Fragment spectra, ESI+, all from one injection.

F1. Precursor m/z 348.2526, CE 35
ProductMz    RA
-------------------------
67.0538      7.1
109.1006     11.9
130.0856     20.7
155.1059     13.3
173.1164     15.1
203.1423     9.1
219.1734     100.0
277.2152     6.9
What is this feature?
Tentative composition C21H34NO3+. Confidence 0.54. The spectrum may be mixed. Observed at 2.3 min.
Peak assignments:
  277.2152 = C18H29O2+ loss of C3H5NO
  219.1734 = C15H23O+
  203.1423 = C14H19O+
  173.1164 = C9H17O3+
  155.1059 = C9H15O2+
  130.0856 = C6H12NO2+
  109.1006 = C8H13+
  67.0538 = C5H7+

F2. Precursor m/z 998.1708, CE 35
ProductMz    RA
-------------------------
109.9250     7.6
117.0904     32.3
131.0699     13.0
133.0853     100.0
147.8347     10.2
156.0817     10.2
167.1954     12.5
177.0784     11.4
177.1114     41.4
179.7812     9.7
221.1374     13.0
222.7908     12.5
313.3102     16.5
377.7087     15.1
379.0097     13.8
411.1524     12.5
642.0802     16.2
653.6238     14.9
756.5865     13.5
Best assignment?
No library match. Formula: undetermined. The spectrum may be mixed. Observed at 2.3 min.

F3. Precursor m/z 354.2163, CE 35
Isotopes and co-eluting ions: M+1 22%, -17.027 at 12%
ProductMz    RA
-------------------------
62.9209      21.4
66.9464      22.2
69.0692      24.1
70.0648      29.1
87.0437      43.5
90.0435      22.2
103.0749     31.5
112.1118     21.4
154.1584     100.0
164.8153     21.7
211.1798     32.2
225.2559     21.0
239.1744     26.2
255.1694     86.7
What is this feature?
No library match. Formula: undetermined. Observed at 2.4 min.

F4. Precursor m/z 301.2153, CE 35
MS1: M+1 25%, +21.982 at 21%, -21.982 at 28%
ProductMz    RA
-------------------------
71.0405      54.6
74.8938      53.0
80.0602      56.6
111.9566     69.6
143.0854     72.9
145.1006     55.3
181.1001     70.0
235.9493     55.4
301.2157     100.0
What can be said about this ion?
Tentative composition C20H29O2+. Much of the strong signal is not assigned to this ion. Observed at 2.6 min.

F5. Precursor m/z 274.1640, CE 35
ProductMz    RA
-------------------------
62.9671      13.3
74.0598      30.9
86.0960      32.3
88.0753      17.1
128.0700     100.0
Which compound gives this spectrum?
Tentative composition C13H24NO5+. Confidence 0.71. Observed at 2.7 min.
Peak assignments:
  128.0700 = C6H10NO2+
  88.0753 = C4H10NO+
  86.0960 = C5H12N+
  74.0598 = C3H8NO+

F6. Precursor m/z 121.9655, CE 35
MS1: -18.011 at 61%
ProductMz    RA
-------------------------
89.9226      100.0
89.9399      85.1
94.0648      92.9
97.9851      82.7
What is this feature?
Reads as inorganic or metal-containing ion. Confidence 0.65. Observed at 1.2 min.

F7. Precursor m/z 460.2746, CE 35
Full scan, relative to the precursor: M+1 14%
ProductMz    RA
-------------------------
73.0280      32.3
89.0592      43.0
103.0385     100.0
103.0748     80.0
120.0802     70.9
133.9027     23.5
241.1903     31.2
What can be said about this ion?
The ion is C19H42NO11+. Likely class: Carboxylic acids and derivatives. A better scan would help confirm this. Confidence 0.96. Observed at 2.6 min.
Peak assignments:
  103.0748 = C5H11O2+
  103.0385 = C4H7O3+
  89.0592 = C4H9O2+
  73.0280 = C3H5O2+

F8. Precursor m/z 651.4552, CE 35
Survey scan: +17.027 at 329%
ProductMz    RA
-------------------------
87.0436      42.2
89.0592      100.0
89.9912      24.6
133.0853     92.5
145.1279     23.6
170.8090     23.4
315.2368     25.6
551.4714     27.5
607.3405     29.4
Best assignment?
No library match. Formula: undetermined. Observed at 1.1 min.

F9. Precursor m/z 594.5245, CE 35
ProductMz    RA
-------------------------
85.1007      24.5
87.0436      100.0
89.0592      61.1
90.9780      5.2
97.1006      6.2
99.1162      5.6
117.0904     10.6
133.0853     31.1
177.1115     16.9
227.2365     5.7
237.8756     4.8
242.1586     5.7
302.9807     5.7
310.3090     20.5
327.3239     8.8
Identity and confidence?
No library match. Formula: undetermined. The spectrum may be mixed. Observed at 1.7 min.

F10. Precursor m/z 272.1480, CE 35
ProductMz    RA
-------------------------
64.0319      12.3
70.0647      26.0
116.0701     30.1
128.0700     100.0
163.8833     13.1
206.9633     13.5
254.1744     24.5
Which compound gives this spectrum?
Ion C13H22NO5+, likely [M+H]+ of C13H21NO5; structure open. A better scan would help confirm this. Confidence 0.75. The spectrum may be mixed. Observed at 2.4 min.
Peak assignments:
  128.0700 = C6H10NO2+
  116.0701 = C5H10NO2+
  70.0647 = C4H8N+

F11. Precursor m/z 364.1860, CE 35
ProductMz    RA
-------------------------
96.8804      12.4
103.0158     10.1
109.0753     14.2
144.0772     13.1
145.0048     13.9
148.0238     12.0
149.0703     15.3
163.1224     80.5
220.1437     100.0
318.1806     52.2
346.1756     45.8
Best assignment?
Tentative composition C18H26N3O5+. Confidence 0.51. Observed at 2.5 min.
Peak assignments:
  318.1806 = C17H24N3O3+ loss of CH2O2
  220.1437 = C12H18N3O+
  163.1224 = C10H15N2+
  149.0703 = C8H9N2O+
  148.0238 = C4H6NO5+
  109.0753 = C6H9N2+

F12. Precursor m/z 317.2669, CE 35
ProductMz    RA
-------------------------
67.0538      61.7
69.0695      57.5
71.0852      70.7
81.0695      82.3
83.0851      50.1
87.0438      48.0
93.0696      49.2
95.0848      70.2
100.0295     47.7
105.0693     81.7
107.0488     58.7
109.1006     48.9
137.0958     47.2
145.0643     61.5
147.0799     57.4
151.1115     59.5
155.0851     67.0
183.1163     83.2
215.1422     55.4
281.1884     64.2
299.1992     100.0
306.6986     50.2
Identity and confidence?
Ion C18H37O4+, likely [M+H]+ of C18H36O4; structure open. A better scan would help confirm this. Confidence 0.89. Observed at 1.9 min.
Peak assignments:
  151.1115 = C10H15O+
  137.0958 = C9H13O+
  109.1006 = C8H13+
  107.0488 = C7H7O+
  105.0693 = C8H9+
  95.0848 = C7H11+
  93.0696 = C7H9+
  87.0438 = C4H7O2+
  83.0851 = C6H11+
  81.0695 = C6H9+
  71.0852 = C5H11+
  69.0695 = C5H9+
  67.0538 = C5H7+
Chance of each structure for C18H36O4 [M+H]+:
  9,10-Dihydroxystearic acid, CCCCCCCCC(O)C(O)CCCCCCCC(=O)O: 33%
  none of these: 67%

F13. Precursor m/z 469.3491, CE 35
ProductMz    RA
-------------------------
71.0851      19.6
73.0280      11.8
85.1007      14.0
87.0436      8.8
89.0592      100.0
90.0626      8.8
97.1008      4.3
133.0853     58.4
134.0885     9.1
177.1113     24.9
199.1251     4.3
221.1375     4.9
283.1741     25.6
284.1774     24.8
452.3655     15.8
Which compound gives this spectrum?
Tentative composition C25H50NaO6+. Confidence 0.53. Observed at 1.8 min.
Peak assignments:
  97.1008 = C7H13+
  87.0436 = C4H7O2+
  85.1007 = C6H13+
  73.0280 = C3H5O2+
  71.0851 = C5H11+

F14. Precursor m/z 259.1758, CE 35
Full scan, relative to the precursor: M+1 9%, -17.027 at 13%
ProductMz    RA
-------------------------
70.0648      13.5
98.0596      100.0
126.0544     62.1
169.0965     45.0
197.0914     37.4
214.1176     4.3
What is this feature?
Tentative composition C11H23N4O3+. Likely class: Carboxylic acids and derivatives. Confidence 0.77. Observed at 3.3 min.
Peak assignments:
  214.1176 = C9H16N3O3+ loss of C2H7N
  169.0965 = C8H13N2O2+ loss of C3H10N2O
  126.0544 = C6H8NO2+
  98.0596 = C5H8NO+
  70.0648 = C4H8N+

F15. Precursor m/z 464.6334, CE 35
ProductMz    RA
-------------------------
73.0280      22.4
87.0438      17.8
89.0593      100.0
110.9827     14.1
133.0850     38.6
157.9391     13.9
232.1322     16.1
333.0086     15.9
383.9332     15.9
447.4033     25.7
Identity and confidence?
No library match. Formula: undetermined. The spectrum may be mixed. Observed at 0.1 min.

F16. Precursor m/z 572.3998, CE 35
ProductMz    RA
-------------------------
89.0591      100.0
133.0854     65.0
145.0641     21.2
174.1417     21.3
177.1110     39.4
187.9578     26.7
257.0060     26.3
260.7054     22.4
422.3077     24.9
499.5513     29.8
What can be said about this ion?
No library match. Formula: undetermined. Observed at 0.4 min.

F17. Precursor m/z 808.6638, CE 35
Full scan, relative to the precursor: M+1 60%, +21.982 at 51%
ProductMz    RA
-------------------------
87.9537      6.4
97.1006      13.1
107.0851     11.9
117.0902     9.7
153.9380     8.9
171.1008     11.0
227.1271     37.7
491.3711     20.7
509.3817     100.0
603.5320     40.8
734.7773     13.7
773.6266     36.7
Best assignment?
Tentative composition C48H90NO8+. Observed at 1.6 min.
Peak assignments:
  773.6266 = C48H85O7+ loss of H2O + NH3
  603.5320 = C39H71O4+
  509.3817 = C30H53O6+
  491.3711 = C30H51O5+
  227.1271 = C12H19O4+
  171.1008 = C9H15O3+
  117.0902 = C6H13O2+
  107.0851 = C8H11+
  97.1006 = C7H13+

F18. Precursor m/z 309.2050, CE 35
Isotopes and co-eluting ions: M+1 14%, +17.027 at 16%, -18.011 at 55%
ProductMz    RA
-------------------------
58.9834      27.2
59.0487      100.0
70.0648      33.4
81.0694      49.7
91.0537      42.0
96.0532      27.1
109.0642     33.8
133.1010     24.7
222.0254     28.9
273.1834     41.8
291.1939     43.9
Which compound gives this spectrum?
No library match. Formula: undetermined. Mass differences fit H2O to 291.1939, 2 H2O to 273.1834. Observed at 2.6 min.

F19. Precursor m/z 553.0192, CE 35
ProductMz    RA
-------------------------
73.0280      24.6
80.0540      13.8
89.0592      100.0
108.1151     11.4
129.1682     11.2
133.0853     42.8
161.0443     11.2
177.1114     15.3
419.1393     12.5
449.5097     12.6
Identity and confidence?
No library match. Tentative formulas, best first: C21H17N2O12S2+ (score 0.09, explains 62%). The spectrum may be mixed. Observed at 0.2 min.

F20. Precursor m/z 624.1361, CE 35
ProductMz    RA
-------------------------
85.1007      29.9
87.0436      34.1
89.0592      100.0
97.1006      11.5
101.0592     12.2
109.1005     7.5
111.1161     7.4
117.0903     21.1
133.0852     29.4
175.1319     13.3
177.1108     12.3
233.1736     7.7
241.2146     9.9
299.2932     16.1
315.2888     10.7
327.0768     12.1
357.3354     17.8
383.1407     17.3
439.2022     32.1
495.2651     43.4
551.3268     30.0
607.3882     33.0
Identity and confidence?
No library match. Formula: undetermined. The spectrum may be mixed. Observed at 1.7 min.

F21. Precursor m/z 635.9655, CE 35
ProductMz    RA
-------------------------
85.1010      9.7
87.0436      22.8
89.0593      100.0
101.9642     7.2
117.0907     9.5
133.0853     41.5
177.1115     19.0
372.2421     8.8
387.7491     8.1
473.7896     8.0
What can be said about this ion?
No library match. Formula: undetermined. Observed at 2.0 min.

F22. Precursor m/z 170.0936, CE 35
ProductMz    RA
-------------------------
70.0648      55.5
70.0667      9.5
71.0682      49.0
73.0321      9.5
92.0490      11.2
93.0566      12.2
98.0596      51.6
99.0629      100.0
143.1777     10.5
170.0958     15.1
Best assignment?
The ion is C10H13NNa+. This ion alone may not settle the call. Much of the strong signal is not assigned to this ion. The spectrum may be mixed. Observed at 3.3 min.

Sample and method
Sample origin: Homo sapiens
Mass spectrometer: Obitrap ID-X Tribrid
Study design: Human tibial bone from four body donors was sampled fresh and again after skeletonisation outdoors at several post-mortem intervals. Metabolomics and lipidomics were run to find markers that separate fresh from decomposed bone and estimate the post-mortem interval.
Time: 2-10 days (fresh, pre-placement)
Clinical group: deceased body donor
Decomposition stage: Fresh
Method: HILIC, positive ESI, metabolomics
Material: tibial bone
Project: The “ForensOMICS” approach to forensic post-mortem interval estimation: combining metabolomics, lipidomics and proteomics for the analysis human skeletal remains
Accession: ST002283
